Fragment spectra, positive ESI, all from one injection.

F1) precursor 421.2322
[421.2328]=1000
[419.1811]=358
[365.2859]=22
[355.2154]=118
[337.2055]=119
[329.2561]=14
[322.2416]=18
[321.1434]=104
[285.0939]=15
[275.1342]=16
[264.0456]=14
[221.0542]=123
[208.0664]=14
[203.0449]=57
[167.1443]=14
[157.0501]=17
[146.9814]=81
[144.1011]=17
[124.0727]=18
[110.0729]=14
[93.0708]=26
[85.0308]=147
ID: Ion formula probably C18H39NaO7P+. Observed at 6.0 min.

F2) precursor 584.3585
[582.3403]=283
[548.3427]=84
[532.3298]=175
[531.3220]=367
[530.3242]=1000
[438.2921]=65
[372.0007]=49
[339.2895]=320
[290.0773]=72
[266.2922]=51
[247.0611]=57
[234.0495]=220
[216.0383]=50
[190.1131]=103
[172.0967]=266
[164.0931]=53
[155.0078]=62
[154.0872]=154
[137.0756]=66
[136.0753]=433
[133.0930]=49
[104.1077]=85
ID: Precursor loses 3 H2O to 530.3242. By mass alone: 104.1077 C5H14NO+. Observed at 6.0 min.

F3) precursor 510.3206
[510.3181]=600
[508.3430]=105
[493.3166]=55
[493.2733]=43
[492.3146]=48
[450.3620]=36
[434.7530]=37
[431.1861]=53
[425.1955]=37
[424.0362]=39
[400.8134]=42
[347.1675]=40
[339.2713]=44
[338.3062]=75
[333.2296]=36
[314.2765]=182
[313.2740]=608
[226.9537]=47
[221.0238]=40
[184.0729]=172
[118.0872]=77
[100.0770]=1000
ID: Tentatively CCCCCCCCCCCCCCCC(=O)OCC(O)COP(=O)(O)OCCNC(=O)CC or a related isomer (C24H48NO8P, [M+H]+). A better scan would help confirm this. (p = 0.61). Observed at 6.0 min.
Annotated peaks: m/z 100.0770 C5H10NO+ | m/z 118.0872 C5H12NO2+ | m/z 184.0729 C5H15NO4P+ | m/z 313.2740 C19H37O3+ | m/z 338.3062 C21H40NO2+ | m/z 510.3181 C24H49NO8P+ precursor
Candidates for C24H48NO8P [M+H]+, with the chance of each: 0.61 CCCCCCCCCCCCCCCC(=O)OCC(O)COP(=O)(O)OCCNC(=O)CC | 0.39 not listed

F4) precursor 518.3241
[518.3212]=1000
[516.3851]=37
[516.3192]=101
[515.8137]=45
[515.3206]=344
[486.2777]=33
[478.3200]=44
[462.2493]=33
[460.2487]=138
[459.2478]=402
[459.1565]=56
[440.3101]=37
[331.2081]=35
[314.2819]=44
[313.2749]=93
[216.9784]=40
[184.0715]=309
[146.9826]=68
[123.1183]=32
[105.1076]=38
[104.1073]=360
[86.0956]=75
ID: A weak lead: LPC 16:0, C24H50NO7P, [M+Na]+. A better scan would help confirm this. (p = 0.69). Observed at 6.0 min.
Annotated peaks: m/z 86.0956 C5H12N+ | m/z 104.1073 C5H14NO+ | m/z 123.1183 C9H15+ | m/z 313.2749 C19H37O3+ | m/z 440.3101 C21H47NO6P+ | m/z 459.2478 C21H41NaO7P+

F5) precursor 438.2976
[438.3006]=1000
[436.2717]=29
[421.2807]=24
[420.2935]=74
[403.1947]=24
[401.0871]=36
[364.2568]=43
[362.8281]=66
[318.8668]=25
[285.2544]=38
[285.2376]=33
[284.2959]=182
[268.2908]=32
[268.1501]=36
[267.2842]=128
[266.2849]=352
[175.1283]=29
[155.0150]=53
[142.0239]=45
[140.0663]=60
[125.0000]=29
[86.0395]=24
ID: Ion C21H45NO6P+, likely [M+H]+ of C21H44NO6P; structure open. (p = 0.73). Observed at 6.1 min.
Annotated peaks: m/z 125.0000 C2H6O4P+ | m/z 266.2849 C18H36N+ | m/z 284.2959 C18H38NO+ | m/z 364.2568 C18H39NO4P+ | m/z 438.3006 C21H45NO6P+ precursor

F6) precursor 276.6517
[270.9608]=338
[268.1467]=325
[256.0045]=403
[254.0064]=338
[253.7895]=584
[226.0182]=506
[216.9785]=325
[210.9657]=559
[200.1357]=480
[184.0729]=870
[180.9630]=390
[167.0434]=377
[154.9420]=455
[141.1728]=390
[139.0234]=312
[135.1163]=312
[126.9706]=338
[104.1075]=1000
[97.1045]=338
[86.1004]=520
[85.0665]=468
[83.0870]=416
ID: No annotation. Observed at 6.1 min.

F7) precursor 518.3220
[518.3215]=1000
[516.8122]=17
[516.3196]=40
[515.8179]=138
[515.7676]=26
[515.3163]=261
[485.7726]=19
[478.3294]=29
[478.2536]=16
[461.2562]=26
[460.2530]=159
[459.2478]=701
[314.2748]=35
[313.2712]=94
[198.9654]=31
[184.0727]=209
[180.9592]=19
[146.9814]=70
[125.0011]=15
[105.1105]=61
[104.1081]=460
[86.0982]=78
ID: A weak lead: LPC 16:0, C24H50NO7P, [M+Na]+. (p = 0.67). Observed at 6.1 min.
Annotated peaks: m/z 86.0982 C5H12N+ | m/z 104.1081 C5H14NO+ | m/z 146.9814 C2H5NaO4P+ | m/z 313.2712 C19H37O3+ | m/z 459.2478 C21H41NaO7P+ | m/z 518.3215 C24H50NNaO7P+ precursor

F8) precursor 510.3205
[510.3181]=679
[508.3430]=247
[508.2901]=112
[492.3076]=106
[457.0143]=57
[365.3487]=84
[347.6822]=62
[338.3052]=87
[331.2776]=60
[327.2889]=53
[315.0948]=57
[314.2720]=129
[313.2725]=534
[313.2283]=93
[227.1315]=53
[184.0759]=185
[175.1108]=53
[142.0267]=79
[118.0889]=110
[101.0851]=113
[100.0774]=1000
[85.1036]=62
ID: Tentatively CCCCCCCCCCCCCCCC(=O)OCC(O)COP(=O)(O)OCCNC(=O)CC or a related isomer (C24H48NO8P, [M+H]+). A better scan would help confirm this. (p = 0.61). Observed at 6.0 min.
Annotated peaks: m/z 100.0774 C5H10NO+ | m/z 175.1108 C12H15O+ | m/z 184.0759 C12H10NO+ | m/z 313.2725 C19H37O3+ | m/z 327.2889 C20H39O3+ | m/z 338.3052 C21H40NO2+ | m/z 492.3076 C24H47NO7P+ | m/z 510.3181 C24H49NO8P+ precursor
Candidates for C24H48NO8P [M+H]+, with the chance of each: 0.61 CCCCCCCCCCCCCCCC(=O)OCC(O)COP(=O)(O)OCCNC(=O)CC | 0.39 not listed

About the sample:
Organism: Homo sapiens
Mass spectrometer: impact
Clinical group: healthy
Method: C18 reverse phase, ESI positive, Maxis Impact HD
Material: feces
Time: day 6
Extract: ethanol-water (9:1)
Project: Malawi Legume Study
